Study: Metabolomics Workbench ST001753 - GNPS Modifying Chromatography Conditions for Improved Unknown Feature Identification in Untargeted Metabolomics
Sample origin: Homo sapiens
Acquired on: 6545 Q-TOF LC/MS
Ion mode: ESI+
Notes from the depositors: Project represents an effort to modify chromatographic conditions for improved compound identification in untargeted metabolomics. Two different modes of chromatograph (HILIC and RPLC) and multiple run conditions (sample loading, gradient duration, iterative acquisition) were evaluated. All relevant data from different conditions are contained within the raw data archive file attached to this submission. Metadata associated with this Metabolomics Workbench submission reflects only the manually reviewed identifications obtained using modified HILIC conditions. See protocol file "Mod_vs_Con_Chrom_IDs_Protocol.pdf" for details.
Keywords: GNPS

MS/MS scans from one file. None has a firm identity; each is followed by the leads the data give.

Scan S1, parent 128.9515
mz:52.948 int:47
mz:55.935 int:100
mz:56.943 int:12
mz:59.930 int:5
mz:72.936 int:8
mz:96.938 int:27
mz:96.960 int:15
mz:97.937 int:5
Likely inorganic or metal-containing ion. Confidence 0.80.

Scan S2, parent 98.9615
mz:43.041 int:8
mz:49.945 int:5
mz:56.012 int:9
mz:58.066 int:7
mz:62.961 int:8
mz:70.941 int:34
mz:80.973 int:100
Likely inorganic or metal-containing ion. Confidence 0.80.

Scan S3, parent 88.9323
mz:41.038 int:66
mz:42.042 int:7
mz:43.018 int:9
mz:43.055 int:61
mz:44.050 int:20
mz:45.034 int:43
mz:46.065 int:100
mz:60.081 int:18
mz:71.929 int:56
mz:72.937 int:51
Probably not a sample metabolite as such: iron adduct ion, FeHO2+. Confidence 0.97.

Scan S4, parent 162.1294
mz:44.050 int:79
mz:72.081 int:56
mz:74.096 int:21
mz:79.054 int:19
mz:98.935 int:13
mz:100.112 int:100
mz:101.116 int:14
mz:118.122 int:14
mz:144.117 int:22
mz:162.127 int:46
Fragments with one fitting formula: 100.112 C6H14N+, 74.096 C4H12N+, 72.081 C4H10N+, 44.050 C2H6N+. No confident formula. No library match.

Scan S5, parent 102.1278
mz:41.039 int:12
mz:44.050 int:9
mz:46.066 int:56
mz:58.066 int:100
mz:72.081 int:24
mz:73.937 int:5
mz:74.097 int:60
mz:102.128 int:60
[M+H]+ of C6H15N, probably Triethylamine, CCN(CC)CC. Class: Organonitrogen compounds. Confidence 0.80.
Fragment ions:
  41.039 C3H5+
  44.050 C2H6N+
  46.066 C2H8N+
  58.066 C3H8N+
  72.081 C4H10N+
  74.097 C4H12N+
  102.128 C6H16N+ (precursor)
Possible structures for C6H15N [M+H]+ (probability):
  Triethylamine, CCN(CC)CC 80%
  not listed 20%

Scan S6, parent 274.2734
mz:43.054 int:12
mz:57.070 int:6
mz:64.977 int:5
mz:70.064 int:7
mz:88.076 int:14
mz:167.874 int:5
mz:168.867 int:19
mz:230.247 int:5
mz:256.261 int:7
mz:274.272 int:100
Composition C16H36NO2+; not identified further. Confidence 0.98.
Fragment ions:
  43.054 C3H7+
  57.070 C4H9+
  70.064 C4H8N+
  88.076 C4H10NO+
  230.247 C14H32NO+
  256.261 C16H34NO+
  274.272 C16H36NO2+ (precursor)

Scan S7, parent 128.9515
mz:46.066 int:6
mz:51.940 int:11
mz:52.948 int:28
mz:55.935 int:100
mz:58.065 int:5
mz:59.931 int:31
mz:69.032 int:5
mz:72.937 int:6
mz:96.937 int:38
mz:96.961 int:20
Likely inorganic or metal-containing ion. Confidence 0.80.

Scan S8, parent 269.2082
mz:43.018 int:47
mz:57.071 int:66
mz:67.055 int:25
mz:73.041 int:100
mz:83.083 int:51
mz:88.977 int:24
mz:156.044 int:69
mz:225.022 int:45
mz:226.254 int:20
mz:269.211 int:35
Fragments with one fitting formula: 67.055 C5H7+, 43.018 C2H3O+. No confident formula. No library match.

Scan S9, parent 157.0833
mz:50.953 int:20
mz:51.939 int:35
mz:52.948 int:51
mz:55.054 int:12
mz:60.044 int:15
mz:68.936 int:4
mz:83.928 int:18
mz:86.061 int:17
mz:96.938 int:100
Likely inorganic or metal-containing ion. Confidence 0.80.

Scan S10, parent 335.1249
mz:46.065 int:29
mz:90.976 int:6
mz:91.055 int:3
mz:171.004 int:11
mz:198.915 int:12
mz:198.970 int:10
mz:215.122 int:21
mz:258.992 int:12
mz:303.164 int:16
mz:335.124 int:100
Fragments with one fitting formula: 91.055 C7H7+, 46.065 C2H8N+. No confident formula. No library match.

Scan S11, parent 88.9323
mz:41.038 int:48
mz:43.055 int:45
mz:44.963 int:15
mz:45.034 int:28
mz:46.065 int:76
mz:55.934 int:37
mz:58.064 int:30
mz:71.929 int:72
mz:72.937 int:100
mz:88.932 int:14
Probably not a sample metabolite as such: iron adduct ion, FeHO2+. Confidence 0.97.

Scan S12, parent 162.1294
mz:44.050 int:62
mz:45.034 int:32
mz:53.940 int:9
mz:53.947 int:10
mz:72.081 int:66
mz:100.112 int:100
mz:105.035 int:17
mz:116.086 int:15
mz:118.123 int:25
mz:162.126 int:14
Fragments with one fitting formula: 100.112 C6H14N+, 72.081 C4H10N+, 44.050 C2H6N+. No confident formula. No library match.

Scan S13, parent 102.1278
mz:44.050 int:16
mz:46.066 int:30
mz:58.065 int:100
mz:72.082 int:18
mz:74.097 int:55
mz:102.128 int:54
[M+H]+ of C6H15N, probably Triethylamine, CCN(CC)CC. Class: Organonitrogen compounds. Confidence 0.80.
Fragment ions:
  44.050 C2H6N+
  46.066 C2H8N+
  58.065 C3H8N+
  72.082 C4H10N+
  74.097 C4H12N+
  102.128 C6H16N+ (precursor)
Possible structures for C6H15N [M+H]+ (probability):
  Triethylamine, CCN(CC)CC 80%
  not listed 20%

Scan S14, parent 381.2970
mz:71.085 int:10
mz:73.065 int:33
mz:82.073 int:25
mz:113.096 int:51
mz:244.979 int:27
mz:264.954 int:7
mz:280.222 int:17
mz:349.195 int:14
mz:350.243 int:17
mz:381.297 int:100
Fragments with one fitting formula: 73.065 C4H9O+, 71.085 C5H11+. No confident formula. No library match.

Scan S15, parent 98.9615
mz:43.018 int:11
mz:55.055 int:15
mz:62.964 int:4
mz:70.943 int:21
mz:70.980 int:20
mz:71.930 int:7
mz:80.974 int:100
Likely inorganic or metal-containing ion. Confidence 0.80.

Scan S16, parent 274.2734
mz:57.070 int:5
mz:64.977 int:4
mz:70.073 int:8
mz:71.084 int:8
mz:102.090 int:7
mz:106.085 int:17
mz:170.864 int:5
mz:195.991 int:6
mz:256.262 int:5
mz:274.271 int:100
Losses from the precursor: H2O to 256.262. Fragments with one fitting formula: 106.085 C4H12NO2+, 57.070 C4H9+. No confident formula. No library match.

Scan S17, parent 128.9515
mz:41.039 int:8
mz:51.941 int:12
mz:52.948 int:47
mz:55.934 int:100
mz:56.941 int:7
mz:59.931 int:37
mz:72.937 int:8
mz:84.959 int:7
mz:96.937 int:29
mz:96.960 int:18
Likely inorganic or metal-containing ion. Confidence 0.80.

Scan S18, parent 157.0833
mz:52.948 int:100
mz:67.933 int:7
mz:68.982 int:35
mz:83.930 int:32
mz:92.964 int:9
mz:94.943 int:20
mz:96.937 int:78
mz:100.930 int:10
Likely inorganic or metal-containing ion. Confidence 0.80.

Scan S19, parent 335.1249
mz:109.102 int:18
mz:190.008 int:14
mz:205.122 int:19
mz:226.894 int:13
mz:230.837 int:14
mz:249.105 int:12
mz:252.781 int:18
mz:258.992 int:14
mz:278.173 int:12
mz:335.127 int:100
Fragments with one fitting formula: 109.102 C8H13+. No confident formula. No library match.

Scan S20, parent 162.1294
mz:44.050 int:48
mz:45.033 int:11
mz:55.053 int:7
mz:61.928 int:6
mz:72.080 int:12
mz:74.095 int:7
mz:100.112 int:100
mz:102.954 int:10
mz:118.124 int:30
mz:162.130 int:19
Fragments with one fitting formula: 100.112 C6H14N+, 74.095 C4H12N+, 72.080 C4H10N+, 44.050 C2H6N+. No confident formula. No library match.

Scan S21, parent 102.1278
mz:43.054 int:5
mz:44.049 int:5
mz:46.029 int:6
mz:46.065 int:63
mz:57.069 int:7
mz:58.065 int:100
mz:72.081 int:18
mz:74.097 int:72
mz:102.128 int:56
[M+H]+ of C6H15N, probably Triethylamine, CCN(CC)CC. Class: Organonitrogen compounds. Confidence 0.80.
Fragment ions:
  43.054 C3H7+
  44.049 C2H6N+
  46.065 C2H8N+
  57.069 C4H9+
  58.065 C3H8N+
  72.081 C4H10N+
  74.097 C4H12N+
  102.128 C6H16N+ (precursor)
Possible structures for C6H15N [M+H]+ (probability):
  Triethylamine, CCN(CC)CC 80%
  not listed 20%

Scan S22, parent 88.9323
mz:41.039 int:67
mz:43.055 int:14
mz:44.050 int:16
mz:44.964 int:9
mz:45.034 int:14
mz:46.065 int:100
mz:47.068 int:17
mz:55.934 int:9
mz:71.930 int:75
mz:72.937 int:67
Probably not a sample metabolite as such: iron adduct ion, FeHO2+. Confidence 0.97.

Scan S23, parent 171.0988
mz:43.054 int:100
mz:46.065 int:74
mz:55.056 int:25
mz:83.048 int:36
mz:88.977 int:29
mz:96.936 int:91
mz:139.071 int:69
Fragments with one fitting formula: 46.065 C2H8N+, 43.054 C3H7+. No confident formula. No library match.

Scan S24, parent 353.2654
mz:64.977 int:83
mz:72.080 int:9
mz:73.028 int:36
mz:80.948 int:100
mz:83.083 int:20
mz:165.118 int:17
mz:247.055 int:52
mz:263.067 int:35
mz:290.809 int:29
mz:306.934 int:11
Fragments with one fitting formula: 73.028 C3H5O2+, 72.080 C4H10N+. No confident formula. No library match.

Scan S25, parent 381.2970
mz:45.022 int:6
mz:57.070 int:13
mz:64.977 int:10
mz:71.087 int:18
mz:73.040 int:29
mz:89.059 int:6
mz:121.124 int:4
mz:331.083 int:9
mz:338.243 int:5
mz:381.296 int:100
Fragments with one fitting formula: 89.059 C4H9O2+, 73.040 C2H5N2O+, 57.070 C4H9+. Possible markers: 89.059 (polyethylene glycol unit). No confident formula. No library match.

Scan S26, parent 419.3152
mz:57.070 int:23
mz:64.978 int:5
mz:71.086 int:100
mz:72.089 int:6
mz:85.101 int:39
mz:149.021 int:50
Tentative composition C26H43O4+. The call may need more than this one scan. Confidence 0.78.
Fragment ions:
  57.070 C4H9+
  71.086 C5H11+
  85.101 C6H13+

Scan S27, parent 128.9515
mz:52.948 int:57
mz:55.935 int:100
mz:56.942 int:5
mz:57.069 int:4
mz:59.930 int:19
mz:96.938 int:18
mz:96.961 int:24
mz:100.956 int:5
Likely inorganic or metal-containing ion. Confidence 0.80.

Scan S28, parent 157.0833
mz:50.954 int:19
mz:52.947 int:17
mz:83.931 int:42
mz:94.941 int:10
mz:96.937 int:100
Likely inorganic or metal-containing ion. Confidence 0.80.

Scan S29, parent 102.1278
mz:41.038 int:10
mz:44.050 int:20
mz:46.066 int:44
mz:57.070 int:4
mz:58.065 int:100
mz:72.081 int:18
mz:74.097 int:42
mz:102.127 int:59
[M+H]+ of C6H15N, probably Triethylamine, CCN(CC)CC. Class: Organonitrogen compounds. Confidence 0.80.
Fragment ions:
  41.038 C3H5+
  44.050 C2H6N+
  46.066 C2H8N+
  57.070 C4H9+
  58.065 C3H8N+
  72.081 C4H10N+
  74.097 C4H12N+
  102.127 C6H16N+ (precursor)
Possible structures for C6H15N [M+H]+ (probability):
  Triethylamine, CCN(CC)CC 80%
  not listed 20%

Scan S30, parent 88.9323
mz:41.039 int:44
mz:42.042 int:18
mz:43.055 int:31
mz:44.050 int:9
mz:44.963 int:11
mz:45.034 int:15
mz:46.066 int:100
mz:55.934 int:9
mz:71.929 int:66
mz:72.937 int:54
Probably not a sample metabolite as such: iron adduct ion, FeHO2+. Confidence 0.97.
